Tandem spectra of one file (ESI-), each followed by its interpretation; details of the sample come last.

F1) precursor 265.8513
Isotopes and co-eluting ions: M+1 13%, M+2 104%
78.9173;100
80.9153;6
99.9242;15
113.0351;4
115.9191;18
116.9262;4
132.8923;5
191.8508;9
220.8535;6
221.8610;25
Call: Reads as inorganic or metal-containing ion. Confidence 0.80. Observed at 4.6 min. Collision energy 30.

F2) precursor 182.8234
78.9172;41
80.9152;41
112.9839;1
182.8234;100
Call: Reads as inorganic or metal-containing ion. Confidence 0.80. Observed at 4.6 min. Collision energy 30.

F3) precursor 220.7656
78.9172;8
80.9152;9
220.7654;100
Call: Reads as inorganic or metal-containing ion. A better scan would help confirm this. Confidence 0.78. Observed at 4.6 min. Collision energy 30.

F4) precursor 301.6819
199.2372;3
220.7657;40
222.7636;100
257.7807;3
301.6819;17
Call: Reads as inorganic or metal-containing ion. Confidence 0.80. Observed at 4.6 min. Collision energy 30.

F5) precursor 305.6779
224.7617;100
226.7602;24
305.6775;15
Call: Reads as inorganic or metal-containing ion. A better scan would help confirm this. Confidence 0.78. Observed at 4.6 min. Collision energy 30.

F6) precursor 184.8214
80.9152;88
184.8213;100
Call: Reads as inorganic or metal-containing ion. Confidence 0.65. Observed at 4.6 min. Collision energy 30.

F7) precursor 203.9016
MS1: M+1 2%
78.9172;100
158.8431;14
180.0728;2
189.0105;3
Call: Reads as inorganic or metal-containing ion. Confidence 0.65. Observed at 4.6 min. Collision energy 30.

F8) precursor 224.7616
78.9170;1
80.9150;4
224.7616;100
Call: Reads as inorganic or metal-containing ion. A better scan would help confirm this. Confidence 0.78. Observed at 4.6 min. Collision energy 30.

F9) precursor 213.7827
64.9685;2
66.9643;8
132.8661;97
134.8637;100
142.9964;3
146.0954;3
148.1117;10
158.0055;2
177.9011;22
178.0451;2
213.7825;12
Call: Reads as inorganic or metal-containing ion. Confidence 0.80. Observed at 4.7 min. Collision energy 30.

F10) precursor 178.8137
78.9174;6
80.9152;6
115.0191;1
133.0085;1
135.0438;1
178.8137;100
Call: Reads as inorganic or metal-containing ion. A better scan would help confirm this. Confidence 0.78. Observed at 4.7 min. Collision energy 30.

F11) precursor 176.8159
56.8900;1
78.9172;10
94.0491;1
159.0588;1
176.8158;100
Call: Reads as inorganic or metal-containing ion. Confidence 0.65. Observed at 4.7 min. Collision energy 30.

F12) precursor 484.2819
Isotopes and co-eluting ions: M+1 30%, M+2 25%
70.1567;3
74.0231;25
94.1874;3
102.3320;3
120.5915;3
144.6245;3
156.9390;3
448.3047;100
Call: Likely Glycoursodeoxycholic acid, CC(CCC(=O)NCC(=O)O)C1CCC2C3C(O)CC4CC(O)CCC4(C)C3CCC12C or a close isomer (C26H43NO5, [M+Cl]-). Confidence 0.77. Observed at 4.8 min. Collision energy 30.
Structure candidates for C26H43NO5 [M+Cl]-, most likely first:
- Glycoursodeoxycholic acid, CC(CCC(=O)NCC(=O)O)C1CCC2C3C(O)CC4CC(O)CCC4(C)C3CCC12C: 26%
- Glycohyodeoxycholic acid, CC(CCC(=O)NCC(=O)O)C1CCC2C3CC(O)C4CC(O)CCC4(C)C3CCC12C: 9%
- glycodeoxycholic acid, CC(CCC(=O)NCC(=O)O)C1CCC2C3CCC4CC(O)CCC4(C)C3CC(O)C12C: 9%
- something else: 56%
Peaks:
- 448.3047 C26H42NO5-
- 74.0231 C2H4NO2-

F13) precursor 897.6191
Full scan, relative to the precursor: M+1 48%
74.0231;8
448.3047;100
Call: Tentative composition C52H85N2O10-. Confidence 0.76. Observed at 4.8 min. Collision energy 30.
Peaks:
- 74.0231 C2H4NO2-

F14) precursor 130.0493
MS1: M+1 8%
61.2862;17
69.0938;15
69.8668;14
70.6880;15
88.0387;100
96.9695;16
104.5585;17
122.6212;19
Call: Ion formula C5H8NO3-; adduct and structure open. A better scan would help confirm this. Some main peaks are unassigned, so the spectrum may be mixed. Observed at 4.8 min. Collision energy 30.

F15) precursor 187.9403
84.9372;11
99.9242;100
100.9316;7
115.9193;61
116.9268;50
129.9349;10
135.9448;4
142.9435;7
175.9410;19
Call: Reads as inorganic or metal-containing ion. Confidence 0.80. Observed at 4.9 min. Collision energy 30.

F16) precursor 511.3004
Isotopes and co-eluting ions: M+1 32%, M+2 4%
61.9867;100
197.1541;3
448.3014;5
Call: Ranked ion formulas (unconfirmed): C26H43N2O8- (100% of fragment height). Observed at 4.9 min. Collision energy 30.

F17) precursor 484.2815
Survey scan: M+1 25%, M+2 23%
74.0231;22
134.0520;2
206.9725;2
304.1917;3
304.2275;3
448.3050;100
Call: Likely Glycoursodeoxycholic acid, CC(CCC(=O)NCC(=O)O)C1CCC2C3C(O)CC4CC(O)CCC4(C)C3CCC12C or a close isomer (C26H43NO5, [M+Cl]-). A better scan would help confirm this. Confidence 0.76. Observed at 4.9 min. Collision energy 30.
Structure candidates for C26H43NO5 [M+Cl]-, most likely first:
- glycodeoxycholic acid, CC(CCC(=O)NCC(=O)O)C1CCC2C3CCC4CC(O)CCC4(C)C3CC(O)C12C: 29%
- Glycoursodeoxycholic acid, CC(CCC(=O)NCC(=O)O)C1CCC2C3C(O)CC4CC(O)CCC4(C)C3CCC12C: 16%
- Glycohyodeoxycholic acid, CC(CCC(=O)NCC(=O)O)C1CCC2C3CC(O)C4CC(O)CCC4(C)C3CCC12C: 4%
- something else: 51%
Peaks:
- 448.3050 C26H42NO5-
- 74.0231 C2H4NO2-

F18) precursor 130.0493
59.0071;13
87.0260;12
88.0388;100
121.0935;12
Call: Ion C5H8NO3-, likely [M-H]- of C5H9NO3; structure open. A better scan would help confirm this. Confidence 0.76. Observed at 4.9 min. Collision energy 30.
Structure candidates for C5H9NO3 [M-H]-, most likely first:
- N-acetylalanine, CC(=O)NC(C)C(=O)O: 19%
- N-Acetyl-beta-alanine, CC(=O)NCCC(=O)O: 5%
- 2-[acetyl(methyl)amino]acetic acid, CC(=O)N(C)CC(=O)O: 4%
- something else: 72%
Peaks:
- 88.0388 C3H6NO2-

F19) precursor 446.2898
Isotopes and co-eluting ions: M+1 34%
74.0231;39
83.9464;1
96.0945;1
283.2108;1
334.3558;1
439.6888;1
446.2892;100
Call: Tentative composition C26H40NO5-. Class: Steroids and steroid derivatives. Confidence 0.69. Observed at 4.9 min. Collision energy 30.
Structure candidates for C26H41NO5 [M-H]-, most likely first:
- 7-oxo-glycolithocholate, CC(CCC(=O)NCC(=O)O)C1CCC2C3C(=O)CC4CC(O)CCC4(C)C3CCC12C: 22%
- CC(CCC(=O)NCC(=O)O)C1CCC2C3CCC4CC(O)CCC4(C)C3CC(=O)C12C (in silico): 4%
- something else: 74%
Peaks:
- 446.2892 precursor
- 74.0231 C2H4NO2-

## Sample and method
Organism: Homo sapiens
Mass spectrometer: Thermo Q Exactive Plus Orbitrap
Study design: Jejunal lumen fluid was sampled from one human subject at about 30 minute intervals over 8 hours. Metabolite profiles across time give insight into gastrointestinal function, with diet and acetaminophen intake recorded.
Sample: method: HILIC, negative mode; time: time point 20; material: jejunum lumen supernatant; factor: Time point 20
Project: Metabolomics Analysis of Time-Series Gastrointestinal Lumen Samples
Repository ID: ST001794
